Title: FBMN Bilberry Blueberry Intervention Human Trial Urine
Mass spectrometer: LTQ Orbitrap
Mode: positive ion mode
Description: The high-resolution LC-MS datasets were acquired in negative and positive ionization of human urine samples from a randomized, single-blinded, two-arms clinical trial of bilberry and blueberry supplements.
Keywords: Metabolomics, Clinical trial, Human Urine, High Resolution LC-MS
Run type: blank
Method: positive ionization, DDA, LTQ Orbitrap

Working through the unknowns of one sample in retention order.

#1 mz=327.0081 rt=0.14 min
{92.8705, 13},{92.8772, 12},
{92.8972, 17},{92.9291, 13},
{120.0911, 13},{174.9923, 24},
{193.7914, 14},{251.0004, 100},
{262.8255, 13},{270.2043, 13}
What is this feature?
Ion formula C9H19Cl3O4P+; adduct and structure open. Some main peaks are unassigned, so the spectrum may be mixed.

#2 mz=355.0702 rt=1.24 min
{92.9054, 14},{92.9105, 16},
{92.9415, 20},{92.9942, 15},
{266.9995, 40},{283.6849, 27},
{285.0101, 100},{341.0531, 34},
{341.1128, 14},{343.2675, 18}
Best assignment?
Reads as siloxane background ion. This scan alone may not settle the call. (p = 0.93)

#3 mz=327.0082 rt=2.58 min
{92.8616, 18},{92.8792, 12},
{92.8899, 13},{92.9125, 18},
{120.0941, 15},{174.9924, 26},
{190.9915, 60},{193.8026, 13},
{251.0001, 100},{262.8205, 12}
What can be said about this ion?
Ion formula probably C9H19Cl3O4P+.

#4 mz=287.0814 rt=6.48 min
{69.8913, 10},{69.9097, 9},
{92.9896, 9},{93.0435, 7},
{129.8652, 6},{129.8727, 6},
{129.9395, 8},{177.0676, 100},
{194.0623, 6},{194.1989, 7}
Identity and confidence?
Ion formula probably C9H21O6P2+. This scan alone may not settle the call. (p = 0.59).
Peak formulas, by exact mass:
  177.0676 = C7H14O3P+
Candidates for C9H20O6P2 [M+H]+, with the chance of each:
  CCC1(COP(C)(=O)OC)COP(C)(=O)OC1 (0.37)
  other (0.63)

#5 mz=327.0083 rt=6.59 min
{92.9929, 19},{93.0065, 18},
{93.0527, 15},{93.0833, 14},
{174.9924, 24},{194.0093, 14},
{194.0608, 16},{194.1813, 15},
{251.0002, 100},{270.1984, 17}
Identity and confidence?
Ion formula probably C9H19Cl3O4P+.

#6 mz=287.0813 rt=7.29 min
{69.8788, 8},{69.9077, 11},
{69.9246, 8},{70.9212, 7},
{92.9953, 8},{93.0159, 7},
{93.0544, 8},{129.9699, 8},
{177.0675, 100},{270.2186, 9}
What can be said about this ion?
Likely formula C9H20O6P2 ([M+H]+, ion C9H21O6P2+). This scan alone may not settle the call. (p = 0.71).
Peak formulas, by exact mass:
  93.0544 = C3H9O3+
  177.0675 = C7H14O3P+
Candidates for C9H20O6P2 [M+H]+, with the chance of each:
  CCC1(COP(C)(=O)OC)COP(C)(=O)OC1 (0.27)
  other (0.73)

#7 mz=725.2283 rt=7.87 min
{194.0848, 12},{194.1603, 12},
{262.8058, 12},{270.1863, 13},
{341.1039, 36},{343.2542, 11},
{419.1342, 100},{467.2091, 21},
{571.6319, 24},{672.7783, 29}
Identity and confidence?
Likely formula C33H40O18 ([M+H]+, ion C33H41O18+).

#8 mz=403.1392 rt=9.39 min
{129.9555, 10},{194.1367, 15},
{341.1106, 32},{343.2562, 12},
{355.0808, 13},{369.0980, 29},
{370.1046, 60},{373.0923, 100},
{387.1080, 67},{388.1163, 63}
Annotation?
Likely formula C21H22O8 ([M+H]+, ion C21H23O8+).

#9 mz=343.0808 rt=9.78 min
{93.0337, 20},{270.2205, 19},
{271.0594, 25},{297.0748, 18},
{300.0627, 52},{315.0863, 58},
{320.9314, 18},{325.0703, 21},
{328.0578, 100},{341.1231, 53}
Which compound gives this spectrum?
Ion formula C18H15O7+; adduct and structure open. Some main peaks are unassigned, so the spectrum may be mixed.

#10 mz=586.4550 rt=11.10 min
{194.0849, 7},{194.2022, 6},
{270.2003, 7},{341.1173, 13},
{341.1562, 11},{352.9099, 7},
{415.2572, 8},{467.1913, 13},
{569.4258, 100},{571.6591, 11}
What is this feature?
Tentative formulas, best first: C33H61N3NaO4+ 0.96. Top candidate: [M+Na]+ of C33H61N3O4. Assuming C33H61N3NaO4+: fragment formulas: 569.4258 C33H58N2NaO4+, 415.2572 C22H36N2NaO4+.

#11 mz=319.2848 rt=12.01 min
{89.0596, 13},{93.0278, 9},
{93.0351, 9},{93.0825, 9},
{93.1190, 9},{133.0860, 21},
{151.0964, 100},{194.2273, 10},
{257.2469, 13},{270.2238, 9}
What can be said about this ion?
Likely formula C18H38O4 ([M+H]+, ion C18H39O4+). This scan alone may not settle the call. (p = 0.75).
Peak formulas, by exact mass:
  151.0964 = C6H15O4+
  257.2469 = C16H33O2+ (loss of C2H6O2)
